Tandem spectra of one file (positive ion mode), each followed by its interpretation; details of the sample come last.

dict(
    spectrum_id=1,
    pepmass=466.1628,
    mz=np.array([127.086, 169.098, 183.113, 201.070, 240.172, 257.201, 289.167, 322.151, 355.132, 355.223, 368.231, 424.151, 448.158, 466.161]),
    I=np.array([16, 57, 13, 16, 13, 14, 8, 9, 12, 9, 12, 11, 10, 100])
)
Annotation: Low-mass fragments fit 169.098 C8H13N2O2+. No formula scored well. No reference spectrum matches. Retention 142 s.

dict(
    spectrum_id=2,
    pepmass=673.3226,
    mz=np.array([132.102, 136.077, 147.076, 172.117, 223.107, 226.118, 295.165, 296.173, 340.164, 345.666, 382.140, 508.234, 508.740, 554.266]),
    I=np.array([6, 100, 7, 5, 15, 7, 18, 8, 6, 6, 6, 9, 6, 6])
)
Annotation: Low-mass fragments fit 147.076 C5H11N2O3+, 132.102 C6H14NO2+. No formula scored well. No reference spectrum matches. Retention 189 s.

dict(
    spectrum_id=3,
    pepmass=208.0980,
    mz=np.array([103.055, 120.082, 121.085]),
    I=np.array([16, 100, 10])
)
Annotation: [M+H]+ of C11H13NO3, probably N-acetylphenylalanine, CC(=O)NC(Cc1ccccc1)C(=O)O. Class: Carboxylic acids and derivatives. Retention 189 s.
Fragment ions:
- 103.055 C8H7+
- 120.082 C8H10N+ phenylalanine immonium
Chance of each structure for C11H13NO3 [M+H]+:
- N-acetylphenylalanine, CC(=O)NC(Cc1ccccc1)C(=O)O (0.90)
- none of these (0.10)

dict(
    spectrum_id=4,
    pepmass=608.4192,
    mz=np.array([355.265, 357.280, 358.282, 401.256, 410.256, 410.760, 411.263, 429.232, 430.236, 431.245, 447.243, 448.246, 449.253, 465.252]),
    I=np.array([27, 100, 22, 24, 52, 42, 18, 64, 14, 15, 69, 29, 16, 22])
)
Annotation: No formula scored well. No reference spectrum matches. Retention 367 s.

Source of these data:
Organism or sample type: Acinonyx jubatus
MS platform: maXis
Health: healthy
Time: day 8 of diet change
Material: feces
Study: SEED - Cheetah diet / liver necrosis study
